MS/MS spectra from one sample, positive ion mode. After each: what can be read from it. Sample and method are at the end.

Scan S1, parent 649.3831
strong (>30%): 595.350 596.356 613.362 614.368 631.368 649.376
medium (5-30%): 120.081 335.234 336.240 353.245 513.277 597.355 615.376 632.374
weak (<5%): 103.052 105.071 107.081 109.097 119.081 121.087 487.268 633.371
Neutral losses: H2O to 631.368, 2 H2O to 613.362, 3 H2O to 595.350. Retention 18.9 min.

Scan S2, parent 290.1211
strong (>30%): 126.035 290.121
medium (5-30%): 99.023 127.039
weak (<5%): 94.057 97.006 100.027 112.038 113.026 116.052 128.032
Ion formula probably C16H20NO2S+. (p = 0.53). Retention 19.6 min.
Peak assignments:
  m/z 290.121 C16H20NO2S+ (precursor)
  m/z 126.035 C6H8NS+

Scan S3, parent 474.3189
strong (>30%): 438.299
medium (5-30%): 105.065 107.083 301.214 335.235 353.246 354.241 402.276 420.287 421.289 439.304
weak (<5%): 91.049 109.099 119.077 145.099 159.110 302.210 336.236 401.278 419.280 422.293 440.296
Neutral losses: 2 H2O to 438.299, 3 H2O to 420.287. Retention 18.8 min.

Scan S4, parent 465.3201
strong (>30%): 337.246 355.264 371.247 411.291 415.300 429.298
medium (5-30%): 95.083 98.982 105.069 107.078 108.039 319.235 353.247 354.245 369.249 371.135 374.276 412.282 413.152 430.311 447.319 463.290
Ion formula probably C27H45O6+. Retention 18.6 min.

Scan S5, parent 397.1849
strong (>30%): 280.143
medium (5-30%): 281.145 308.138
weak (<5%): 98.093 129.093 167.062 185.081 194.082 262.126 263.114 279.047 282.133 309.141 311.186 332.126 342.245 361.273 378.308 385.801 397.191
[M+H]+ of C21H24N4O4; a weak lead is CC(C)CC(NC(=O)c1cc2c(cn1)[nH]c1ccccc12)C(=O)NC(C)C(=O)O or something close to it. Class: Carboxylic acids and derivatives. (p = 0.51). Retention 18.0 min.
Possible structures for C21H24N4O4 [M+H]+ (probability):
  CC(C)CC(NC(=O)c1cc2c(cn1)[nH]c1ccccc12)C(=O)NC(C)C(=O)O: 0.18
  CCC(C)C(NC(=O)c1cc2c(cn1)[nH]c1ccccc12)C(=O)NC(C)C(=O)O: 0.11
  none of these: 0.71
Peak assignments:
  m/z 308.138 C18H18N3O2+ loss of C3H7NO2
  m/z 280.143 C17H18N3O+

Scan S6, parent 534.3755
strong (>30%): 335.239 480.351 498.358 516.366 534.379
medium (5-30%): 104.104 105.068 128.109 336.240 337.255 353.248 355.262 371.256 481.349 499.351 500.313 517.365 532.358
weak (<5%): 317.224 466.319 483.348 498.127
Neutral losses: H2O to 516.366. Retention 18.4 min.

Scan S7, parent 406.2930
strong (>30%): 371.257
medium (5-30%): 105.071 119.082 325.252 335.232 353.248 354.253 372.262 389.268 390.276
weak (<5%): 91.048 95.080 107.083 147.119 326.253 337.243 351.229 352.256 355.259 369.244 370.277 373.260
[M+NH4]+ of C24H36O4; best candidate, uncertain: 3,12-Diketocholanic acid, CC(CCC(=O)O)C1CCC2C3CCC4CC(=O)CCC4(C)C3CC(=O)C12C. Class: Steroids and steroid derivatives. (p = 0.60). Retention 19.1 min.
Possible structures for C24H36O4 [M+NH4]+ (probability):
  3,12-Diketocholanic acid, CC(CCC(=O)O)C1CCC2C3CCC4CC(=O)CCC4(C)C3CC(=O)C12C: 0.60
  3,7-Diketocholanic acid, CC(CCC(=O)O)C1CCC2C3C(=O)CC4CC(=O)CCC4(C)C3CCC12C: 0.08
  3,6-Diketocholanic acid, CC(CCC(=O)O)C1CCC2C3CC(=O)C4CC(=O)CCC4(C)C3CCC12C: 0.03
  7,12-Dioxo-5beta-cholan-24-oic acid, CC(CCC(=O)O)C1CCC2C3C(=O)CC4CCCCC4(C)C3CC(=O)C12C: 0.03
  none of these: 0.26
Peak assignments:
  m/z 389.268 C24H37O4+ loss of NH3
  m/z 371.257 C24H35O3+ loss of H2O + NH3
  m/z 353.248 C24H33O2+ loss of 2 H2O + NH3
  m/z 335.232 C24H31O+ loss of H9NO3
  m/z 325.252 C23H33O+ loss of CH7NO3
  m/z 105.071 C8H9+

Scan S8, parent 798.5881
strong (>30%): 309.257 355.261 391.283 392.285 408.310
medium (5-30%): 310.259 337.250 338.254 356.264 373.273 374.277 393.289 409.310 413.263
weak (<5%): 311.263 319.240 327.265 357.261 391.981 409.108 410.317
[2M+NH4]+ of C24H38O4; best candidate, uncertain: 3a,7k-chenodeoxy-cholic-acid, CC(CCC(=O)O)C1CCC2C3C(=O)CC4CC(O)CCC4(C)C3CCC12C. Class: Steroids and steroid derivatives. This ion alone may not settle the call. (p = 0.51). Retention 18.7 min.
Peak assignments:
  m/z 413.263 C26H37O4+
  m/z 408.310 C24H42NO4+
  m/z 391.283 C24H39O4+
  m/z 373.273 C24H37O3+
  m/z 355.261 C24H35O2+
  m/z 338.254 C16H36NO6+
  m/z 337.250 C24H33O+
  m/z 309.257 C23H33+

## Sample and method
Organism: Bacteria (unidentified marine isolate)
MS platform: micrOTOF-Q II
Sample: insecticidal activity class: C; extract: ethyl acetate; medium: A1 liquid medium; method: C18 reverse phase, ESI positive, micrOTOF-Q II; material: bacterial culture extract
Data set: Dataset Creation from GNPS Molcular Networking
